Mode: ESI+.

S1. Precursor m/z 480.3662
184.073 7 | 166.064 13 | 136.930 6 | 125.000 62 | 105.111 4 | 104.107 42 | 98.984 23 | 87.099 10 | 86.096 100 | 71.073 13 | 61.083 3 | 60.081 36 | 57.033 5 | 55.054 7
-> Low-mass fragments fit 104.107 C5H14NO+, 86.096 C5H12N+, 60.081 C3H10N+, 55.054 C4H7+. Commonly read as 104.107 (choline), though other structures fit. tR 3.4 min.

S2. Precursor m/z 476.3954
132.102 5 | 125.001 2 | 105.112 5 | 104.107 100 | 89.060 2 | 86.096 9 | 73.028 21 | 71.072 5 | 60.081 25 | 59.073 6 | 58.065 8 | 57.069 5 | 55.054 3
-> Ion formula probably C26H54NO6+. This scan alone may not settle the call. Confidence 0.72. tR 3.5 min.
Fragment ions: 132.102 = C6H14NO2+; 104.107 = C5H14NO+; 86.096 = C5H12N+; 73.028 = C3H5O2+; 60.081 = C3H10N+; 58.065 = C3H8N+; 57.069 = C4H9+

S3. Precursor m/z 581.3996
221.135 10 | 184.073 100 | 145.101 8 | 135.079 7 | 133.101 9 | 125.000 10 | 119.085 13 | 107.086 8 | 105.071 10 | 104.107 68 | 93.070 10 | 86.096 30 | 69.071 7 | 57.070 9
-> Low-mass fragments fit 145.101 C11H13+, 133.101 C10H13+, 119.085 C9H11+, 107.086 C8H11+, 105.071 C8H9+, 104.107 C5H14NO+, 93.070 C7H9+, 86.096 C5H12N+, 69.071 C5H9+, 57.070 C4H9+. Commonly read as 104.107 (choline), though other structures fit. tR 3.5 min.

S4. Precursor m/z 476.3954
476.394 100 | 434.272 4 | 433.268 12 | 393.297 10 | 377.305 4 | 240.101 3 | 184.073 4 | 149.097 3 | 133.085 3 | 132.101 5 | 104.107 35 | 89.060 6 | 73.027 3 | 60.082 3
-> Ion formula probably C26H54NO6+. This scan alone may not settle the call. Confidence 0.73. tR 3.5 min.
Fragment ions: 476.394 = C26H54NO6+ precursor; 377.305 = C24H41O3+; 149.097 = C10H13O+; 132.101 = C6H14NO2+; 104.107 = C5H14NO+; 60.082 = C3H10N+

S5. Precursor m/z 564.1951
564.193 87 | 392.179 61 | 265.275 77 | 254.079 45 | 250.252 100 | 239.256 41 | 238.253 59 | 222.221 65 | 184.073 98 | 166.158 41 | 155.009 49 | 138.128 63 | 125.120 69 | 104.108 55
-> Low-mass fragments fit 166.158 C11H20N+, 138.128 C9H16N+, 104.108 C5H14NO+. Commonly read as 104.108 (choline), though other structures fit. tR 3.7 min.

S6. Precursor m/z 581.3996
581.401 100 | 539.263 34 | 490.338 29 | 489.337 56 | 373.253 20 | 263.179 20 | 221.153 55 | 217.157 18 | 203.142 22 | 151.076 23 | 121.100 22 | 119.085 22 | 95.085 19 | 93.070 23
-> Low-mass fragments fit 151.076 C9H11O2+, 121.100 C9H13+, 119.085 C9H11+, 95.085 C7H11+, 93.070 C7H9+. tR 3.7 min.

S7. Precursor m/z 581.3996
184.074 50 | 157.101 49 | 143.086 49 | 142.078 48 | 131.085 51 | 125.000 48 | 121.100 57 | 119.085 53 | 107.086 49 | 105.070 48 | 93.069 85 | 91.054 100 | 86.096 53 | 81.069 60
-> Low-mass fragments fit 157.101 C12H13+, 143.086 C11H11+, 131.085 C10H11+, 121.100 C9H13+, 119.085 C9H11+, 107.086 C8H11+, 105.070 C8H9+, 93.069 C7H9+, 91.054 C7H7+, 86.096 C5H12N+. Commonly read as 91.054 (benzyl or tropylium), though other structures fit. tR 3.7 min.

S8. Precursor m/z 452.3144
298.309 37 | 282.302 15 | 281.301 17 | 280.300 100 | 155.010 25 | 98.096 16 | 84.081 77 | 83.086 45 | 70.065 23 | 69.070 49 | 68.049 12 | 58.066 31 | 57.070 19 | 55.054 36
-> Likely the lipid LPE O-17:1 (C22H46NO6P, [M+H]+). Confidence 0.89. tR 3.8 min.
Fragment ions: 298.309 = C19H40NO+; 280.300 = C19H38N+; 155.010 = C3H8O5P+; 98.096 = C6H12N+; 84.081 = C5H10N+; 83.086 = C6H11+; 70.065 = C4H8N+; 69.070 = C5H9+; 68.049 = C4H6N+; 58.066 = C3H8N+; 57.070 = C4H9+; 55.054 = C4H7+

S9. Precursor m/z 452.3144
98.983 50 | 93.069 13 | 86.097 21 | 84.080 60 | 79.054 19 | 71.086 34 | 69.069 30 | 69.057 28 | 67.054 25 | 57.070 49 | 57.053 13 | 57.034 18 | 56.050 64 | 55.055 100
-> Lipid LPE O-17:1 (C22H46NO6P, [M+H]+); chains and positions are not fixed. This scan alone may not settle the call. Confidence 0.90. tR 3.8 min.
Fragment ions: 98.983 = H4O4P+; 93.069 = C7H9+; 86.097 = C5H12N+; 84.080 = C5H10N+; 79.054 = C6H7+; 71.086 = C5H11+; 69.069 = C5H9+; 67.054 = C5H7+; 57.070 = C4H9+; 57.034 = C3H5O+; 56.050 = C3H6N+; 55.055 = C4H7+

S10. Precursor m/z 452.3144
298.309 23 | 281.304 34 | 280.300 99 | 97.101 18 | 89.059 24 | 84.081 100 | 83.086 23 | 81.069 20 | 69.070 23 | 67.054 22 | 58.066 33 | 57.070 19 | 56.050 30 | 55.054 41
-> Ion formula probably C22H47NO6P+. This scan alone may not settle the call. Confidence 0.89. tR 4.0 min.
Fragment ions: 298.309 = C19H40NO+; 280.300 = C19H38N+; 97.101 = C7H13+; 84.081 = C5H10N+; 83.086 = C6H11+; 81.069 = C6H9+; 69.070 = C5H9+; 67.054 = C5H7+; 58.066 = C3H8N+; 57.070 = C4H9+; 56.050 = C3H6N+; 55.054 = C4H7+

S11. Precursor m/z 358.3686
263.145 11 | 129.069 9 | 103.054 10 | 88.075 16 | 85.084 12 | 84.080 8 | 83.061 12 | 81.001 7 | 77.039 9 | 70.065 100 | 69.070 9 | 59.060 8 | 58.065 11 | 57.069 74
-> Ion C22H48NO2+, likely [M+H]+ of C22H47NO2; structure open. Class: Fatty Acyls. Confidence 0.76. tR 4.1 min.
Candidates, with the chance of each: 0.09 Stearyldiethanolamine, CCCCCCCCCCCCCCCCCCN(CCO)CCO as [M+H]+; 0.03 Butyl stearate, CCCCCCCCCCCCCCCCCC(=O)OCCCC as [M+NH4]+; 0.88 something else
Fragment ions: 88.075 = C4H10NO+; 84.080 = C5H10N+; 70.065 = C4H8N+; 69.070 = C5H9+; 58.065 = C3H8N+; 57.069 = C4H9+

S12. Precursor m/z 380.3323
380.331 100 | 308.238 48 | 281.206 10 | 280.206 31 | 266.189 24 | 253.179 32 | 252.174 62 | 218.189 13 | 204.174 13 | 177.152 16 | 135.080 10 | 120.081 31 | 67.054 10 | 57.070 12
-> Ion formula probably C27H42N+. This scan alone may not settle the call. Confidence 0.64. tR 4.1 min.
Fragment ions: 380.331 = C27H42N+ precursor; 308.238 = C22H30N+; 280.206 = C20H26N+; 266.189 = C19H24N+; 252.174 = C18H22N+; 218.189 = C15H24N+; 204.174 = C14H22N+; 120.081 = C8H10N+; 67.054 = C5H7+; 57.070 = C4H9+

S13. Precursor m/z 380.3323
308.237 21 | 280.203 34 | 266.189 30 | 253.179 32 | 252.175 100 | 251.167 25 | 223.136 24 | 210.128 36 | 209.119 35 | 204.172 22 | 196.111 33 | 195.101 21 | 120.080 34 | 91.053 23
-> Ion formula probably C27H42N+. This scan alone may not settle the call. tR 4.1 min.

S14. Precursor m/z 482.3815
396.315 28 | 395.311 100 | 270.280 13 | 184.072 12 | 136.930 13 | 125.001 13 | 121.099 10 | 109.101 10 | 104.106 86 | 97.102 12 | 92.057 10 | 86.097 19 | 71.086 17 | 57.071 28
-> Low-mass fragments fit 109.101 C8H13+, 104.106 C5H14NO+, 97.102 C7H13+, 86.097 C5H12N+, 71.086 C5H11+, 57.071 C4H9+. Commonly read as 104.106 (choline), though other structures fit. tR 4.1 min.

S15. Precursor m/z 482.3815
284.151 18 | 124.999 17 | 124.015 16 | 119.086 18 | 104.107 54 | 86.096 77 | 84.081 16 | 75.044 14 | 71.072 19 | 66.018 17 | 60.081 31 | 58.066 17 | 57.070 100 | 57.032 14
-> Low-mass fragments fit 119.086 C9H11+, 104.107 C5H14NO+, 86.096 C5H12N+, 84.081 C5H10N+, 75.044 C3H7O2+, 60.081 C3H10N+, 57.070 C4H9+. Commonly read as 104.107 (choline), 86.096 (leucine or isoleucine immonium), 84.081 (lysine or pipecolate immonium), though other structures fit. tR 4.1 min.

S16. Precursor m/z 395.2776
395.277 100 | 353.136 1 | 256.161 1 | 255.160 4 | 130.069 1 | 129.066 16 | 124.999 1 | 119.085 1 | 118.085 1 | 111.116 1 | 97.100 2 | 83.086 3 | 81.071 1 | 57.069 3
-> Low-mass fragments fit 129.066 C5H9N2O2+, 119.085 C9H11+, 118.085 C5H12NO2+, 111.116 C8H15+, 97.100 C7H13+, 83.086 C6H11+, 81.071 C6H9+, 57.069 C4H9+. tR 4.2 min.

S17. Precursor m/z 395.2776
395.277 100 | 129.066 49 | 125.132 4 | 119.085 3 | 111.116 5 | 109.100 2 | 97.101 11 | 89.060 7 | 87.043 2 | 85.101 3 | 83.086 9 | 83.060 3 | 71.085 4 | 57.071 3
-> Low-mass fragments fit 129.066 C5H9N2O2+, 125.132 C9H17+, 119.085 C9H11+, 111.116 C8H15+, 97.101 C7H13+, 89.060 C4H9O2+, 85.101 C6H13+, 83.086 C6H11+, 83.060 C4H7N2+, 71.085 C5H11+, 57.071 C4H9+. tR 4.2 min.

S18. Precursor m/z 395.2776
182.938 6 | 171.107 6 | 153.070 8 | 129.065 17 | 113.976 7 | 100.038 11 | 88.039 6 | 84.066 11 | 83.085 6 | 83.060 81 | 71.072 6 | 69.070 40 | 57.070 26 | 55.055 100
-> Low-mass fragments fit 129.065 C5H9N2O2+, 100.038 C4H6NO2+, 88.039 C3H6NO2+, 83.085 C6H11+, 83.060 C4H7N2+, 69.070 C5H9+, 57.070 C4H9+, 55.055 C4H7+. tR 4.2 min.

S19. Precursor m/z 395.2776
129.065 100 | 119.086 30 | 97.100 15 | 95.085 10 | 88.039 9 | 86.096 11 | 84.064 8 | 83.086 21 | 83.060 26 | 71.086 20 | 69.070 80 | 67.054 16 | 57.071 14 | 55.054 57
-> Low-mass fragments fit 129.065 C5H9N2O2+, 119.086 C9H11+, 95.085 C7H11+, 88.039 C3H6NO2+, 86.096 C5H12N+, 83.086 C6H11+, 83.060 C4H7N2+, 69.070 C5H9+, 67.054 C5H7+, 55.054 C4H7+. tR 4.2 min.

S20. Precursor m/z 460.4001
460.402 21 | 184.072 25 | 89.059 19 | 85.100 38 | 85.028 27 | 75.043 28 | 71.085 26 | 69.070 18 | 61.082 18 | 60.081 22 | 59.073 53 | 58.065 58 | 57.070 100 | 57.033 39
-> Ion formula probably C26H54NO5+. This ion alone may not settle the call. Confidence 0.55. tR 4.2 min.
Fragment ions: 460.402 = C26H54NO5+ precursor; 85.100 = C6H13+; 85.028 = C4H5O2+; 75.043 = C3H7O2+; 71.085 = C5H11+; 69.070 = C5H9+; 60.081 = C3H10N+; 58.065 = C3H8N+; 57.070 = C4H9+; 57.033 = C3H5O+

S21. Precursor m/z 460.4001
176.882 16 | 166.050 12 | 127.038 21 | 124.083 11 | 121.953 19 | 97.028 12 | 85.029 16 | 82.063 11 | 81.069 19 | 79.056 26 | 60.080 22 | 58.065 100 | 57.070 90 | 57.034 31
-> Ion formula probably C26H54NO5+. This ion alone may not settle the call. Confidence 0.75. tR 4.2 min.
Fragment ions: 97.028 = C5H5O2+; 85.029 = C4H5O2+; 60.080 = C3H10N+; 58.065 = C3H8N+; 57.070 = C4H9+; 57.034 = C3H5O+

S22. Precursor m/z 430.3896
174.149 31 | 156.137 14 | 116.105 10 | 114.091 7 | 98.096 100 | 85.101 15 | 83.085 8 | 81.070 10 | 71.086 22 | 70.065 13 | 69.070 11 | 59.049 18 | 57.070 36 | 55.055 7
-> Ion formula probably C25H52NO4+. Confidence 0.61. tR 4.3 min.
Fragment ions: 174.149 = C9H20NO2+; 156.137 = C9H18NO+; 114.091 = C6H12NO+; 98.096 = C6H12N+; 85.101 = C6H13+; 83.085 = C6H11+; 81.070 = C6H9+; 71.086 = C5H11+; 70.065 = C4H8N+; 69.070 = C5H9+; 59.049 = C3H7O+; 57.070 = C4H9+; 55.055 = C4H7+

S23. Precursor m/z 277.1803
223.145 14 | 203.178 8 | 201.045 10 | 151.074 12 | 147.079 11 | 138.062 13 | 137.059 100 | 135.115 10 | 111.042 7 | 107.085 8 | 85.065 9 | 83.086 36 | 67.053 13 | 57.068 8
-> Ion C17H25O3+, likely [M+H]+ of C17H24O3; structure open. Confidence 0.90. tR 4.4 min.
Fragment ions: 203.178 = C15H23+; 137.059 = C8H9O2+; 107.085 = C8H11+; 85.065 = C5H9O+; 83.086 = C6H11+; 67.053 = C5H7+

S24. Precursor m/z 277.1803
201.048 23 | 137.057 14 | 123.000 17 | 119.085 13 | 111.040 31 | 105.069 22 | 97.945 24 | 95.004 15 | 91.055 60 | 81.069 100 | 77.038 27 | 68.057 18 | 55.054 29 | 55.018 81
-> Ion formula probably C17H25O3+. tR 4.4 min.

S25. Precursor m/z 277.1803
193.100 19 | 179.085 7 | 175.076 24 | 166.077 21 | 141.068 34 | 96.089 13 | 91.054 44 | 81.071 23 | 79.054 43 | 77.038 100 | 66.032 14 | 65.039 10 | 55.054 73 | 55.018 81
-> Ion C17H25O3+, likely [M+H]+ of C17H24O3; structure open. Confidence 0.73. tR 4.4 min.
Fragment ions: 193.100 = C15H13+; 179.085 = C14H11+; 175.076 = C11H11O2+; 91.054 = C7H7+; 79.054 = C6H7+; 77.038 = C6H5+; 65.039 = C5H5+; 55.054 = C4H7+; 55.018 = C3H3O+

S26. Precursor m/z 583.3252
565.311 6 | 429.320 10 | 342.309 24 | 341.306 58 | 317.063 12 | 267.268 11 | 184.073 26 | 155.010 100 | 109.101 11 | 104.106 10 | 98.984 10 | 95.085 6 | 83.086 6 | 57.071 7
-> Likely the lipid LPI 18:0 (C27H53O12P, [M+H-H2O]+). Confidence 0.80. tR 4.5 min.
Fragment ions: 565.311 = C27H50O10P+; 429.320 = C24H45O6+; 341.306 = C21H41O3+; 317.063 = C9H18O10P+; 267.268 = C18H35O+; 155.010 = C3H8O5P+; 109.101 = C8H13+; 98.984 = H4O4P+; 95.085 = C7H11+; 83.086 = C6H11+; 57.071 = C4H9+

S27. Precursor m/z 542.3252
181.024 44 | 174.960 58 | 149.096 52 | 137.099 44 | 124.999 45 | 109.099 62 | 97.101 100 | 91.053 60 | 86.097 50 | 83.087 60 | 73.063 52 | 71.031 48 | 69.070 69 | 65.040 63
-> Ion formula probably C28H49NO7P+. This scan alone may not settle the call. tR 4.5 min.

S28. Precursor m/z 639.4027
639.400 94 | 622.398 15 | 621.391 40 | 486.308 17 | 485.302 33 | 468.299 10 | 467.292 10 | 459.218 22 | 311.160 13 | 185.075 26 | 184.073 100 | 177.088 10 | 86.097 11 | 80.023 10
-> Mass differences fit H2O to 621.391. Low-mass fragments fit 86.097 C5H12N+. tR 4.5 min.

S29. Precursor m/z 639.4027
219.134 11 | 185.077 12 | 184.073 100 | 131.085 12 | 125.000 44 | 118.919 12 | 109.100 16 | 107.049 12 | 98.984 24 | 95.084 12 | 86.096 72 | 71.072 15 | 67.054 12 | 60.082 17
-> Low-mass fragments fit 109.100 C8H13+, 86.096 C5H12N+, 67.054 C5H7+. tR 4.5 min.

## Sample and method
Organism: Tunicata
Instrument: 6545 Q-TOF LC/MS
Preparation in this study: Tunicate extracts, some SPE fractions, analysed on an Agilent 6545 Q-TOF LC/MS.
Material: tunicate
Method: Agilent 6545 Q-TOF LC/MS
Data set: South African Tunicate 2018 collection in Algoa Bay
